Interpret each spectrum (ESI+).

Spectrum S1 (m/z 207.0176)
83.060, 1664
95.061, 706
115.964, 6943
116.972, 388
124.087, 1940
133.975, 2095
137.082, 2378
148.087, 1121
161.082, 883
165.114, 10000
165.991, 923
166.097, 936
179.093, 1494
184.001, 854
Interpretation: Low-mass fragments fit 95.061 C5H7N2+, 83.060 C4H7N2+. Observed at 757 s.

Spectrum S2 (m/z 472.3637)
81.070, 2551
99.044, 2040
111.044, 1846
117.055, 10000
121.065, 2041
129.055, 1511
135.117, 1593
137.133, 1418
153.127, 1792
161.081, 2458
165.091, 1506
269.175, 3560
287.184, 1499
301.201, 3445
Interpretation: Likely formula C26H46O6 ([M+NH4]+, ion C26H50NO6+). Confidence 0.85. Observed at 688 s.
Peaks:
  m/z 81.070 C6H9+
  m/z 99.044 C5H7O2+
  m/z 111.044 C6H7O2+
  m/z 117.055 C5H9O3+
  m/z 121.065 C8H9O+
  m/z 129.055 C6H9O3+
  m/z 135.117 C10H15+
  m/z 137.133 C10H17+
  m/z 153.127 C10H17O+
  m/z 161.081 C7H13O4+
  m/z 165.091 C10H13O2+
  m/z 269.175 C15H25O4+
  m/z 301.201 C16H29O5+ (C10H21NO lost)

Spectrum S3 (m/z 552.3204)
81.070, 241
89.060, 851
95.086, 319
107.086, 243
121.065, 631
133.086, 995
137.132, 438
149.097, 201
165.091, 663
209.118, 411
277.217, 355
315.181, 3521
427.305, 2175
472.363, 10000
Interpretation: Ranked ion formulas (unconfirmed): C26H50NO9S+ (score 0.87, explains 89%). Assuming C26H50NO9S+: assigned ions: 472.363 C26H50NO6+, 427.305 C24H43O6+, 315.181 C16H27O6+, 209.118 C12H17O3+, 165.091 C10H13O2+, 137.132 C10H17+, 133.086 C6H13O3+, 121.065 C8H9O+, 89.060 C4H9O2+. Mass differences fit SO3 to 472.363. Observed at 703 s.

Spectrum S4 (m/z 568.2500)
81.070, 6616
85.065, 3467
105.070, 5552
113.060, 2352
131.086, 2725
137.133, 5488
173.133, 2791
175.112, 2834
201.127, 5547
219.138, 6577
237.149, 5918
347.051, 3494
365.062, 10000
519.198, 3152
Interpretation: Ranked ion formulas (unconfirmed): C26H38N3O11+ (score 0.54, explains 88%). The first would be C26H37N3O11 as [M+H]+. Assuming C26H38N3O11+: fragment formulas: 519.198 C25H31N2O10+, 365.062 C15H13N2O9+, 237.149 C14H21O3+, 219.138 C14H19O2+, 201.127 C14H17O+, 175.112 C12H15O+, 173.133 C13H17+, 137.133 C10H17+, 131.086 C10H11+, 113.060 C6H9O2+, 105.070 C8H9+, 85.065 C5H9O+, 81.070 C6H9+. Observed at 725 s.

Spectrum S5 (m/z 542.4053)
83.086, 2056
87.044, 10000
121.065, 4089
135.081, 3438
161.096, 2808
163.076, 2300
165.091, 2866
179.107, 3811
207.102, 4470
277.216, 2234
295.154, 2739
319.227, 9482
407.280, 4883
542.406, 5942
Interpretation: Ranked ion formulas (unconfirmed): C30H56NO7+ (score 0.73, explains 85%). Assuming C30H56NO7+: peaks explained: 295.154 C16H23O5+, 277.216 C18H29O2+, 207.102 C12H15O3+, 179.107 C11H15O2+, 165.091 C10H13O2+, 163.076 C10H11O2+, 161.096 C11H13O+, 135.081 C9H11O+, 121.065 C8H9O+, 87.044 C4H7O2+, 83.086 C6H11+. Observed at 673 s.

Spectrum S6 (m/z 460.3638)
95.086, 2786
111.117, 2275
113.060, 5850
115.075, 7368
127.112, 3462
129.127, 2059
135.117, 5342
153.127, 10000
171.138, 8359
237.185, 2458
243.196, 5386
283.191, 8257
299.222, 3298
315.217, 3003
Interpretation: Best ion formula, uncertain: C25H50NO6+. Confidence 0.52. Observed at 690 s.
Peaks:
  m/z 95.086 C7H11+
  m/z 111.117 C8H15+
  m/z 113.060 C6H9O2+
  m/z 115.075 C6H11O2+
  m/z 127.112 C8H15O+
  m/z 129.127 C8H17O+
  m/z 135.117 C10H15+
  m/z 153.127 C10H17O+
  m/z 171.138 C10H19O2+
  m/z 237.185 C15H25O2+
  m/z 243.196 C14H27O3+
  m/z 299.222 C17H31O4+ (C8H19NO2 lost)
  m/z 315.217 C17H31O5+ (C8H19NO lost)

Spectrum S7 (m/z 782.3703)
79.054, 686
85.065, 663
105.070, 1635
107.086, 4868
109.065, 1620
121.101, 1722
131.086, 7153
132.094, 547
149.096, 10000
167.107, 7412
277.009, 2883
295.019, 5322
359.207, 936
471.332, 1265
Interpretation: Low-mass fragments fit 167.107 C10H15O2+, 149.096 C10H13O+, 131.086 C10H11+, 121.101 C9H13+, 109.065 C7H9O+, 107.086 C8H11+, 105.070 C8H9+, 85.065 C5H9O+, 79.054 C6H7+. Observed at 685 s.

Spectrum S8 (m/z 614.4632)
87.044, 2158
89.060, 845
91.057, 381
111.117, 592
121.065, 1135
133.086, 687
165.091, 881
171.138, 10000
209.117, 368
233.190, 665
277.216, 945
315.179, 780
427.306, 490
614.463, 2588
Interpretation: [M+NH4]+ of C34H60O8; a weak lead is CCCCCCCCc1ccc(OCCOCCOCCOCCOCCOCCOC(=O)CCCCCCC)cc1 or something close to it. Confidence 0.50. Observed at 699 s.
Structure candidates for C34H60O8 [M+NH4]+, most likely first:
  CCCCCCCCc1ccc(OCCOCCOCCOCCOCCOCCOC(=O)CCCCCCC)cc1, p=11%
  not listed, p=89%
Peaks:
  m/z 87.044 C4H7O2+
  m/z 111.117 C8H15+
  m/z 121.065 C8H9O+
  m/z 165.091 C10H13O2+
  m/z 171.138 C10H19O2+
  m/z 233.190 C16H25O+
  m/z 277.216 C18H29O2+
  m/z 427.306 C24H43O6+ (C10H21NO2 lost)
  m/z 614.463 C34H64NO8+ (precursor)

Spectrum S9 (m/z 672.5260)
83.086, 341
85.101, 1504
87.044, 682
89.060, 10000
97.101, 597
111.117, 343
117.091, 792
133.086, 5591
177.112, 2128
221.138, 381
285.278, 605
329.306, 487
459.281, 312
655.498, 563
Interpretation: Likely formula C34H70O11 ([M+NH4]+, ion C34H74NO11+). Likely class: Organooxygen compounds. Confidence 0.89. Observed at 683 s.
Structure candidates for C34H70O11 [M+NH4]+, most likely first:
  CCCCCCCCCCCCCCOCCOCCOCCOCCOCCOCCOCCOCCOCCOCCO, p=28%
  CCCCCCCCCCCCC(C)OCCOCCOCCOCCOCCOCCOCCOCCOCCOCCO (in silico), p=5%
  not listed, p=67%
Peaks:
  m/z 85.101 C6H13+
  m/z 87.044 C4H7O2+
  m/z 89.060 C4H9O2+
  m/z 97.101 C7H13+
  m/z 117.091 C6H13O2+
  m/z 133.086 C6H13O3+
  m/z 177.112 C8H17O4+
  m/z 285.278 C18H37O2+
  m/z 329.306 C20H41O3+
  m/z 655.498 C34H71O11+ (NH3 lost)

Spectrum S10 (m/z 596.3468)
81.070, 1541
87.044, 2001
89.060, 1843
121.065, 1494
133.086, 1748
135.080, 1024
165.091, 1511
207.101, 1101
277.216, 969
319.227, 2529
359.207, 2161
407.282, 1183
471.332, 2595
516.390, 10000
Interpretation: Ranked ion formulas (unconfirmed): C28H56NO8P2+ (score 0.18, explains 100%). Mass differences fit SO3 to 516.390. Low-mass fragments fit 165.091 C10H13O2+, 135.080 C9H11O+, 133.086 C6H13O3+, 121.065 C8H9O+, 89.060 C4H9O2+, 87.044 C4H7O2+, 81.070 C6H9+. Observed at 706 s.

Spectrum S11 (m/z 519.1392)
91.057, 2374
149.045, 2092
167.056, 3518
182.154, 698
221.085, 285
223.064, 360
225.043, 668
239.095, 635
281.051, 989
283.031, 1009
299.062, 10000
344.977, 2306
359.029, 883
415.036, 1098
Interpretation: Reads as siloxane background ion. Confidence 0.95. Observed at 742 s.

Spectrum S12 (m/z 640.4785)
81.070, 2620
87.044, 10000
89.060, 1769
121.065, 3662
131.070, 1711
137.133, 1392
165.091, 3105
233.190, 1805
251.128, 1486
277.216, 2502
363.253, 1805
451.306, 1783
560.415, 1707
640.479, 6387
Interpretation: Ranked ion formulas (unconfirmed): C36H66NO8+ (score 0.86, explains 100%). Assuming C36H66NO8+: main product ions: 560.415 C30H58NO8+, 451.306 C26H43O6+, 363.253 C22H35O4+, 277.216 C18H29O2+, 251.128 C14H19O4+, 233.190 C16H25O+, 165.091 C10H13O2+, 137.133 C10H17+, 131.070 C6H11O3+, 121.065 C8H9O+, 87.044 C4H7O2+, 81.070 C6H9+. Observed at 712 s.

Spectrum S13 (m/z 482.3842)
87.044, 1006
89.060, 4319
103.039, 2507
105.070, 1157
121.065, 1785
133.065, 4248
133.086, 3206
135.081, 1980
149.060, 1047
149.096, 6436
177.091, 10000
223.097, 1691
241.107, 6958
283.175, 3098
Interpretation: Best ion formula, uncertain: C28H52NO5+. Confidence 0.52. Observed at 711 s.
Peaks:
  m/z 87.044 C4H7O2+
  m/z 103.039 C4H7O3+
  m/z 105.070 C8H9+
  m/z 121.065 C8H9O+
  m/z 133.065 C9H9O+
  m/z 135.081 C9H11O+
  m/z 149.060 C9H9O2+
  m/z 149.096 C10H13O+
  m/z 177.091 C11H13O2+
  m/z 223.097 C12H15O4+
  m/z 241.107 C12H17O5+

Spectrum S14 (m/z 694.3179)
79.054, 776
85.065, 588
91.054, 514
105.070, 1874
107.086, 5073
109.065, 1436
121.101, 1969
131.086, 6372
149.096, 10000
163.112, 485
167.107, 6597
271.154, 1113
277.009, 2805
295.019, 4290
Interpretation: Low-mass fragments fit 167.107 C10H15O2+, 149.096 C10H13O+, 131.086 C10H11+, 121.101 C9H13+, 109.065 C7H9O+, 107.086 C8H11+, 105.070 C8H9+, 91.054 C7H7+, 85.065 C5H9O+, 79.054 C6H7+. Observed at 689 s.

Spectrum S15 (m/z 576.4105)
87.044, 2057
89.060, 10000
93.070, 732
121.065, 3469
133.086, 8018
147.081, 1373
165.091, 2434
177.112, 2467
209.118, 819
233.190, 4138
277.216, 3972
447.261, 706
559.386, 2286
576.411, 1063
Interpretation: Tentatively Anapoe-X-114, CC(C)(C)CC(C)(C)c1ccc(OCCOCCOCCOCCOCCOCCOCCOCCO)cc1 (C30H54O9, [M+NH4]+). Confidence 0.52. Observed at 714 s.
Structure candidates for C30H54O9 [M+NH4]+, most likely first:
  Anapoe-X-114, CC(C)(C)CC(C)(C)c1ccc(OCCOCCOCCOCCOCCOCCOCCOCCO)cc1, p=52%
  CCCCCCCCc1ccc(OCCOCCOCCOCCOCCOCCOCCOCCO)cc1, p=11%
  not listed, p=37%
Peaks:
  m/z 87.044 C4H7O2+
  m/z 89.060 C4H9O2+
  m/z 93.070 C7H9+
  m/z 121.065 C8H9O+
  m/z 133.086 C6H13O3+
  m/z 147.081 C10H11O+
  m/z 165.091 C10H13O2+
  m/z 177.112 C8H17O4+
  m/z 209.118 C12H17O3+
  m/z 233.190 C16H25O+
  m/z 277.216 C18H29O2+
  m/z 559.386 C30H55O9+ (NH3 lost)
  m/z 576.411 C30H58NO9+ (precursor)

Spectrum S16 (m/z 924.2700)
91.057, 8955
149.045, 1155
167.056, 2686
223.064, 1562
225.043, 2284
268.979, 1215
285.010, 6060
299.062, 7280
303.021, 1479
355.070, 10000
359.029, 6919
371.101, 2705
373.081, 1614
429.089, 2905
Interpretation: Reads as siloxane background ion. Confidence 0.95. Observed at 728 s.

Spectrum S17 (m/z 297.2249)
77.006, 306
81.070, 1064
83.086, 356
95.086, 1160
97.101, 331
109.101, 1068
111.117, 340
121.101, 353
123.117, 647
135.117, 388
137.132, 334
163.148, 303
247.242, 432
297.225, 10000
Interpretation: Ranked ion formulas (unconfirmed): C18H33OS+ (score 0.38, explains 93%). Low-mass fragments fit 163.148 C12H19+, 137.132 C10H17+, 135.117 C10H15+, 123.117 C9H15+, 121.101 C9H13+, 111.117 C8H15+, 109.101 C8H13+, 97.101 C7H13+, 95.086 C7H11+, 83.086 C6H11+, 81.070 C6H9+. Observed at 781 s.

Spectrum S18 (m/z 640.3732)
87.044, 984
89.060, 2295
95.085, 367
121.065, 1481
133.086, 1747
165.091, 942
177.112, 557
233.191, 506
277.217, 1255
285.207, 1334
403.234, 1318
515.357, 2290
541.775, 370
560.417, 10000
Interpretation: Ranked ion formulas (unconfirmed): C30H60NO9P2+ (score 0.16, explains 89%). Mass differences fit SO3 to 560.417. Low-mass fragments fit 165.091 C10H13O2+, 133.086 C6H13O3+, 121.065 C8H9O+, 89.060 C4H9O2+, 87.044 C4H7O2+. Observed at 708 s.

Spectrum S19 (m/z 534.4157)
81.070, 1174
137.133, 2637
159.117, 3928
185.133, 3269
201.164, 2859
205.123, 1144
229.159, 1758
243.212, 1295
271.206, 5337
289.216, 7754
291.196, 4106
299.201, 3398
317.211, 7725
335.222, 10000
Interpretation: Best ion formula, uncertain: C32H56NO5+. A better scan would help confirm this. Confidence 0.72. Observed at 691 s.
Peaks:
  m/z 81.070 C6H9+
  m/z 137.133 C10H17+
  m/z 159.117 C12H15+
  m/z 185.133 C14H17+
  m/z 201.164 C15H21+
  m/z 205.123 C13H17O2+
  m/z 229.159 C16H21O+
  m/z 243.212 C18H27+
  m/z 271.206 C19H27O+
  m/z 289.216 C19H29O2+
  m/z 291.196 C18H27O3+
  m/z 317.211 C20H29O3+
  m/z 335.222 C20H31O4+ (C12H25NO lost)

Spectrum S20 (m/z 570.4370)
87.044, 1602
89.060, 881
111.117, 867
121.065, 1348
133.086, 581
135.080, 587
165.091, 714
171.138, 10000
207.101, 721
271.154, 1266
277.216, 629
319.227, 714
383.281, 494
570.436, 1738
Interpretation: Best ion formula, uncertain: C32H60NO7+. Confidence 0.56. Observed at 702 s.
Peaks:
  m/z 87.044 C4H7O2+
  m/z 111.117 C8H15+
  m/z 121.065 C8H9O+
  m/z 135.080 C9H11O+
  m/z 165.091 C10H13O2+
  m/z 171.138 C10H19O2+
  m/z 207.101 C12H15O3+
  m/z 271.154 C14H23O5+
  m/z 277.216 C18H29O2+
  m/z 570.436 C32H60NO7+ (precursor)

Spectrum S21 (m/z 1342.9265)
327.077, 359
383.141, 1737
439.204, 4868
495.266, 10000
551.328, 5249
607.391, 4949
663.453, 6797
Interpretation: The ion is C84H130NO8P2+. Another ion of the same compound would help confirm this. Some main peaks are unassigned, so the spectrum may be mixed. Observed at 714 s.

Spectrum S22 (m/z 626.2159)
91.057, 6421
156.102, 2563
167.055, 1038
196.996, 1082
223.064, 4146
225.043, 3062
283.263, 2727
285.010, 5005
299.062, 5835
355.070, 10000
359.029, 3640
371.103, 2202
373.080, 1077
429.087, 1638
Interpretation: Reads as siloxane background ion. Confidence 0.95. Observed at 688 s.

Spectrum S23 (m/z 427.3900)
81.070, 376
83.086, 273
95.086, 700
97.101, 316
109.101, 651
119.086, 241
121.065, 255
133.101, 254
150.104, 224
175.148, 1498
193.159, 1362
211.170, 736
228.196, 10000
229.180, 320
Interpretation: Best ion formula, uncertain: C25H51N2O3+. Another ion of the same compound would help confirm this. Confidence 0.77. Observed at 678 s.
Peaks:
  m/z 95.086 C7H11+
  m/z 109.101 C8H13+
  m/z 175.148 C13H19+
  m/z 193.159 C13H21O+
  m/z 211.170 C13H23O2+
  m/z 228.196 C13H26NO2+ (C12H25NO lost)

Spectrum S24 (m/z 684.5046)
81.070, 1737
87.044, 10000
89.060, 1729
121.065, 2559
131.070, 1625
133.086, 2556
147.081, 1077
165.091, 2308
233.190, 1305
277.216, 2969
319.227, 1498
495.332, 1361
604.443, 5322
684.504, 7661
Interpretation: Best ion formula, uncertain: C38H70NO9+. Confidence 0.72. Observed at 710 s.
Peaks:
  m/z 81.070 C6H9+
  m/z 87.044 C4H7O2+
  m/z 121.065 C8H9O+
  m/z 131.070 C6H11O3+
  m/z 147.081 C10H11O+
  m/z 165.091 C10H13O2+
  m/z 233.190 C16H25O+
  m/z 277.216 C18H29O2+
  m/z 319.227 C20H31O3+
  m/z 495.332 C28H47O7+ (C10H23NO2 lost)
  m/z 604.443 C32H62NO9+ (C6H8 lost)
  m/z 684.504 C38H70NO9+ (precursor)

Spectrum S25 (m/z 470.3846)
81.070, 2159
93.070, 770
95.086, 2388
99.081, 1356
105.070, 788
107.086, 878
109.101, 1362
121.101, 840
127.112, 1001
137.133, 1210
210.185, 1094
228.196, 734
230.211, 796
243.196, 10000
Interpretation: Best ion formula, uncertain: C27H52NO5+. Confidence 0.88. Observed at 679 s.
Peaks:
  m/z 81.070 C6H9+
  m/z 93.070 C7H9+
  m/z 95.086 C7H11+
  m/z 99.081 C6H11O+
  m/z 105.070 C8H9+
  m/z 107.086 C8H11+
  m/z 109.101 C8H13+
  m/z 121.101 C9H13+
  m/z 127.112 C8H15O+
  m/z 137.133 C10H17+
  m/z 210.185 C13H24NO+
  m/z 228.196 C13H26NO2+
  m/z 230.211 C13H28NO2+
  m/z 243.196 C14H27O3+

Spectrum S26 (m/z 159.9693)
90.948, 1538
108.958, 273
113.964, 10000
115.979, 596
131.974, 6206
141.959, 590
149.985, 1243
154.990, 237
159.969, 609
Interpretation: Reads as inorganic or metal-containing ion. Confidence 0.80. Observed at 791 s.

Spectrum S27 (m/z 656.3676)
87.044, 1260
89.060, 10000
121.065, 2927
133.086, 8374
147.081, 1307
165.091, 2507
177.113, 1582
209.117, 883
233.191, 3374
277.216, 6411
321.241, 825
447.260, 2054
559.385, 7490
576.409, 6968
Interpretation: Best ion formula, uncertain: C30H58NO12S+. Confidence 0.88. Observed at 709 s.
Peaks:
  m/z 87.044 C4H7O2+
  m/z 89.060 C4H9O2+
  m/z 121.065 C8H9O+
  m/z 133.086 C6H13O3+
  m/z 147.081 C10H11O+
  m/z 165.091 C10H13O2+
  m/z 177.113 C8H17O4+
  m/z 209.117 C12H17O3+
  m/z 233.191 C16H25O+
  m/z 277.216 C18H29O2+
  m/z 447.260 C22H39O9+
  m/z 559.385 C30H55O9+ (H3NO3S lost)
  m/z 576.409 C30H58NO9+ (SO3 lost)

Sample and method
Source given for the study: environmental samples
Instrument: Q Exactive
Study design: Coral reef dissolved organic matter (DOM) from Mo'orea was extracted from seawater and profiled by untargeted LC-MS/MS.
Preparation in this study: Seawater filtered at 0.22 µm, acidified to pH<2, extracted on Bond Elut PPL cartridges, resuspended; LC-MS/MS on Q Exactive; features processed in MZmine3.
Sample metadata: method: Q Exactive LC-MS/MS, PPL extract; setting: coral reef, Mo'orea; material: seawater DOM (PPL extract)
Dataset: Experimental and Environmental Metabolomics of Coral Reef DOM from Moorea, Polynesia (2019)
